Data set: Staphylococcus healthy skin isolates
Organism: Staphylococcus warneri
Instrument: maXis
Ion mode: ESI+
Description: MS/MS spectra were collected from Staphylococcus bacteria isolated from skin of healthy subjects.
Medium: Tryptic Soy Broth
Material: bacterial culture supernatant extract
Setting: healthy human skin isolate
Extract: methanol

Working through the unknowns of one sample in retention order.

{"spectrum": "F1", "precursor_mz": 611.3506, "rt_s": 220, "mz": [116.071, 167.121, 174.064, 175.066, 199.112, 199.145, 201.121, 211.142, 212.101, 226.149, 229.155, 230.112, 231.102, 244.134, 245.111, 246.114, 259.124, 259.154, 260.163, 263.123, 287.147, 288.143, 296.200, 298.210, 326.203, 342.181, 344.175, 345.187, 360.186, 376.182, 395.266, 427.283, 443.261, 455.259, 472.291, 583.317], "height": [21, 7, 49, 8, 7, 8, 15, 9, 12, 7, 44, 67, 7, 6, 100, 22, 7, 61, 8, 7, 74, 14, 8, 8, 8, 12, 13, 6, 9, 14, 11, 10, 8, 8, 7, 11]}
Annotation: Precursor loses C2H4 to 583.317. Fragments with one fitting formula: 116.071 C5H10NO2+.

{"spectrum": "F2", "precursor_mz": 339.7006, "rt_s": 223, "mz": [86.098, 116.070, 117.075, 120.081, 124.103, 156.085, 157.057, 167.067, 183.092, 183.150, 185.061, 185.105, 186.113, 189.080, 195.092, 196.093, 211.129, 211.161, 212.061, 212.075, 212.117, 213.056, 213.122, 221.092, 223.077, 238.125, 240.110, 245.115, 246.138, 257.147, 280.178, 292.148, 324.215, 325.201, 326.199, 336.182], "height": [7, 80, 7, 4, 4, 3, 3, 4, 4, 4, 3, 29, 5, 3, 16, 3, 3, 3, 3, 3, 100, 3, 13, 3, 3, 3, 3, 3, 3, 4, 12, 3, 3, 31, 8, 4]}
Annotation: Fragments with one fitting formula: 116.070 C5H10NO2+, 86.098 C5H12N+.

{"spectrum": "F3", "precursor_mz": 324.1894, "rt_s": 223, "mz": [123.091, 151.118, 164.114, 165.059, 166.083, 166.113, 167.114, 178.045, 178.071, 179.072, 179.116, 180.120, 181.098, 185.168, 192.092, 206.956, 207.109, 208.107, 213.081, 213.114, 214.133, 227.132, 241.144, 245.048, 248.160, 264.029, 278.102, 278.201, 279.113, 279.196, 292.137, 306.169, 317.071, 324.189], "height": [1, 1, 1, 2, 3, 1, 4, 1, 1, 1, 29, 3, 2, 1, 1, 1, 11, 3, 1, 2, 1, 1, 1, 1, 1, 1, 1, 2, 1, 1, 1, 1, 1, 100], "label": ["C7H11N2+", "", "", "", "C4H12N3O4+", "", "", "", "", "", "", "", "C9H13N2O2+", "", "", "", "", "C10H14N3O2+", "", "C11H17O4+", "", "", "", "", "C10H22N3O4+", "", "", "", "", "", "", "", "", "C16H26N3O4+ (precursor)"]}
Annotation: Best ion formula, uncertain: C16H26N3O4+. A better scan would help confirm this. Confidence 0.71.

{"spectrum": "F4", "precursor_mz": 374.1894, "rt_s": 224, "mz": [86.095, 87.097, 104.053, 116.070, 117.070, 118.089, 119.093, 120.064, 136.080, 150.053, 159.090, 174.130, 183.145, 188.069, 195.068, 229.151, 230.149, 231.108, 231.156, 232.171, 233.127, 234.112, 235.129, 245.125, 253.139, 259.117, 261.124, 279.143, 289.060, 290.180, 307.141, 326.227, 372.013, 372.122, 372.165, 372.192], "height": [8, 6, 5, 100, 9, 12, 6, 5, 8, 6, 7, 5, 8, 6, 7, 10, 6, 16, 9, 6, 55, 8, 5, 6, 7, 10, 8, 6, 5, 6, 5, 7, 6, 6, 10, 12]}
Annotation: Fragments with one fitting formula: 120.064 C4H10NO3+, 116.070 C5H10NO2+, 86.095 C5H12N+.

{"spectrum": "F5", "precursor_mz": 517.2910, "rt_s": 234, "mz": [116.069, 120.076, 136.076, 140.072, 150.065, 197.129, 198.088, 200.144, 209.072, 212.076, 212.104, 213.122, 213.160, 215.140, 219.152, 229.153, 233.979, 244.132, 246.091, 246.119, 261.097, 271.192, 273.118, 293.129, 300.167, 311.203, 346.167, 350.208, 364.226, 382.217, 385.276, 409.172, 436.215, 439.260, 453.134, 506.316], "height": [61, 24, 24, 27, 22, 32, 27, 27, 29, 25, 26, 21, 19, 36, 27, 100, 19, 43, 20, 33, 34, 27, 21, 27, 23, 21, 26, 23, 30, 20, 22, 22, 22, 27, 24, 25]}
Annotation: Fragments with one fitting formula: 140.072 C7H10NO2+, 116.069 C5H10NO2+.

{"spectrum": "F6", "precursor_mz": 487.2881, "rt_s": 234, "mz": [91.054, 116.066, 117.077, 170.049, 171.054, 183.157, 187.078, 199.192, 213.079, 215.128, 223.116, 228.077, 229.152, 230.137, 233.087, 233.137, 243.098, 244.118, 244.156, 247.111, 252.005, 252.099, 262.117, 266.151, 313.134, 356.142, 364.150, 376.200, 378.217, 380.138, 396.245, 399.223, 438.213, 441.259, 451.158, 484.195], "height": [23, 57, 22, 22, 25, 41, 24, 19, 20, 20, 20, 19, 100, 20, 20, 26, 29, 42, 21, 25, 25, 28, 20, 28, 20, 20, 22, 26, 19, 20, 21, 20, 22, 26, 23, 23], "label": ["C7H7+", "", "", "", "C10H7N2O+", "", "", "C10H23N4+", "", "", "", "C12H10N3O2+", "C11H21N2O3+", "C11H20NO4+", "C7H13N4O5+", "", "C10H15N2O5+", "C11H18NO5+", "C12H22NO4+", "C18H15O+", "", "", "C13H16N3O3+", "", "", "", "", "C23H26N3O2+", "C23H28N3O2+", "", "C20H34N3O5+", "C23H31N2O4+", "", "", "", ""]}
Annotation: Best ion formula, uncertain: C26H39N4O5+. A better scan would help confirm this. Confidence 0.73.

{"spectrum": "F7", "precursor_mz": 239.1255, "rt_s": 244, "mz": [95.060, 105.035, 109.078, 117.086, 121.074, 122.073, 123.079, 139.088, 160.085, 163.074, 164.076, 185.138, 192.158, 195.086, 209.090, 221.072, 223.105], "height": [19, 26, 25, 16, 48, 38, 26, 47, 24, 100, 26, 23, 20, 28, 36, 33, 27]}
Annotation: Composition C13H19O4+; not identified further. A better scan would help confirm this.

{"spectrum": "F8", "precursor_mz": 278.1895, "rt_s": 245, "mz": [91.055, 105.042, 105.070, 117.071, 129.071, 142.070, 155.082, 165.078, 167.079, 178.078, 179.085, 191.084, 192.087, 196.125, 203.092, 204.092, 205.100, 207.105, 212.171, 218.109, 219.116, 233.130, 234.135, 278.189], "height": [5, 1, 5, 4, 1, 1, 2, 1, 1, 1, 2, 7, 2, 1, 1, 1, 2, 1, 1, 4, 1, 15, 3, 100], "label": ["C7H7+", "", "C8H9+", "C9H9+", "C10H9+", "", "", "", "", "", "C14H11+", "C15H11+", "", "", "", "", "C16H13+", "", "", "", "", "C18H17+", "", "C20H24N+ (precursor)"]}
Annotation: Best ion formula, uncertain: C20H24N+. A better scan would help confirm this. Confidence 0.87.

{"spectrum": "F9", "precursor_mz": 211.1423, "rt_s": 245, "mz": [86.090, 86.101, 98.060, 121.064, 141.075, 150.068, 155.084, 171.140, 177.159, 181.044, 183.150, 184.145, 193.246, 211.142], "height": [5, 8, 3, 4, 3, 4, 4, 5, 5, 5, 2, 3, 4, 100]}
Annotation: Composition C11H19N2O2+; not identified further. A better scan would help confirm this.

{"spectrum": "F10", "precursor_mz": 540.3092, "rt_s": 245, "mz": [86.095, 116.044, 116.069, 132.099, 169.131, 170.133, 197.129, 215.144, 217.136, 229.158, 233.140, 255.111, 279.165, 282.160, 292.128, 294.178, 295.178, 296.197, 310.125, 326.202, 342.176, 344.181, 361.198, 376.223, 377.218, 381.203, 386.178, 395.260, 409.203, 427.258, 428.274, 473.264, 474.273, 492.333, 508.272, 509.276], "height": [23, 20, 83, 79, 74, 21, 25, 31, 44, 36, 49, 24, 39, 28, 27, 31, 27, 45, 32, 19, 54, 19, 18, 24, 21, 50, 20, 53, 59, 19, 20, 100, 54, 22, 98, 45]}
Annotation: Fragments with one fitting formula: 116.069 C5H10NO2+, 86.095 C5H12N+.

{"spectrum": "F11", "precursor_mz": 163.1105, "rt_s": 247, "mz": [91.051, 105.034, 107.049, 108.031, 108.048, 127.082, 135.078, 136.084, 163.111], "height": [1, 4, 27, 1, 1, 1, 18, 2, 100], "label": ["", "C7H5O+", "C7H7O+", "", "", "", "", "", "C11H15O+ (precursor)"]}
Annotation: Composition C11H15O+; not identified further. A better scan would help confirm this. Confidence 0.98.

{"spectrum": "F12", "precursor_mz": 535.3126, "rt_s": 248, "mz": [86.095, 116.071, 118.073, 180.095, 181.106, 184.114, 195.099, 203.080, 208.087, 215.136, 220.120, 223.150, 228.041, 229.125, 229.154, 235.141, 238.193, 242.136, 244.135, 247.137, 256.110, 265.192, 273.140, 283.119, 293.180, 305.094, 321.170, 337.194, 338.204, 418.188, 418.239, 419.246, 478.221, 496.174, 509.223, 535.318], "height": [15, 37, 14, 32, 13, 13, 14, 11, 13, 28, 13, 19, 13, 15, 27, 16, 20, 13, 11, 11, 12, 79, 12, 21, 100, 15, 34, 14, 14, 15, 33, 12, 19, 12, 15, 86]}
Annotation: Fragments with one fitting formula: 116.071 C5H10NO2+, 86.095 C5H12N+.

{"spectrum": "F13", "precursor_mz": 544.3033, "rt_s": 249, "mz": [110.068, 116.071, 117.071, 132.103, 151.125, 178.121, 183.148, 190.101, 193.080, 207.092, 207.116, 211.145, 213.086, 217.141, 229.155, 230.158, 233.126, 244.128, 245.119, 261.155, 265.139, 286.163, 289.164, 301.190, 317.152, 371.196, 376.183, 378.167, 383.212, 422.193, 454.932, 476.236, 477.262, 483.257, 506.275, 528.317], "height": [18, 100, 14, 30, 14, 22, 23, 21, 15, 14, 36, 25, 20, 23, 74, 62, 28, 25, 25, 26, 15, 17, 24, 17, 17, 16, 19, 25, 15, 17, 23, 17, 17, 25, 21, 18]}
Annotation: Fragments with one fitting formula: 151.125 C9H15N2+, 116.071 C5H10NO2+.

{"spectrum": "F14", "precursor_mz": 626.3295, "rt_s": 249, "mz": [116.069, 160.055, 178.056, 183.147, 184.151, 188.047, 206.054, 211.144, 212.147, 229.149, 230.161, 245.126, 273.133, 274.138, 275.139, 301.129, 302.131, 326.206, 327.210, 328.221, 383.231, 398.182, 399.186, 483.273, 484.274, 511.265, 512.265, 513.277, 623.042, 626.328], "height": [2, 3, 3, 30, 3, 7, 9, 39, 6, 7, 4, 3, 65, 14, 2, 64, 8, 100, 22, 3, 2, 36, 9, 7, 3, 63, 19, 3, 3, 40], "label": ["", "", "", "", "", "", "", "C11H19N2O2+", "", "", "C9H20N5O2+", "", "", "", "", "", "", "", "", "", "", "", "", "", "", "", "", "", "", "C31H44N7O7+ (precursor)"]}
Annotation: Likely formula C31H43N7O7 ([M+H]+, ion C31H44N7O7+). Confidence 0.73.

{"spectrum": "F15", "precursor_mz": 394.1630, "rt_s": 252, "mz": [103.036, 149.028, 150.025, 155.059, 176.075, 176.109, 185.075, 197.132, 209.087, 223.158, 227.080, 230.077, 231.115, 239.096, 244.101, 244.176, 252.152, 256.108, 258.138, 279.145, 288.136, 292.134, 304.140, 306.149, 316.134, 317.117, 318.078, 330.150, 331.158, 332.116, 334.138, 358.141, 376.142, 376.170, 376.361, 394.164], "height": [10, 13, 7, 8, 11, 9, 10, 19, 7, 7, 7, 8, 9, 9, 8, 8, 12, 8, 15, 8, 17, 24, 11, 11, 38, 10, 10, 29, 8, 8, 13, 18, 11, 9, 7, 100], "label": ["", "", "", "", "", "", "", "C15H17+", "", "", "", "", "C18H15+", "", "", "", "", "", "", "", "", "C19H18NO2+", "", "C20H20NO2+", "C21H18NO2+", "C21H17O3+", "", "C22H20NO2+", "", "", "", "C23H20NO3+", "", "", "", "C23H24NO5+ (precursor)"]}
Annotation: Best ion formula, uncertain: C23H24NO5+. Confidence 0.57.

{"spectrum": "F16", "precursor_mz": 360.1779, "rt_s": 252, "mz": [103.036, 130.050, 147.041, 156.080, 170.058, 171.074, 182.016, 183.067, 185.078, 186.093, 190.139, 196.075, 198.089, 199.096, 201.079, 212.103, 214.089, 228.158, 240.103, 254.163, 258.144, 259.163, 270.149, 272.118, 277.158, 278.133, 282.151, 283.153, 297.150, 298.139, 300.164, 314.168, 321.197, 323.150, 348.137, 360.183], "height": [30, 16, 35, 42, 18, 14, 24, 36, 33, 22, 20, 25, 28, 19, 26, 24, 34, 18, 21, 15, 51, 36, 100, 19, 19, 19, 33, 30, 16, 22, 45, 14, 22, 22, 25, 100], "label": ["", "C5H8NO3+", "", "C11H10N+", "", "", "", "", "", "C12H12NO+", "", "C13H10NO+", "C13H12NO+", "C10H15O4+", "", "", "", "C12H22NO3+", "C15H14NO2+", "", "", "", "C17H20NO2+", "", "", "", "C18H20NO2+", "C15H23O5+", "C19H21O3+", "", "", "", "", "", "", "C20H26NO5+ (precursor)"]}
Annotation: Likely formula C20H25NO5 ([M+H]+, ion C20H26NO5+). A better scan would help confirm this. Confidence 0.75.
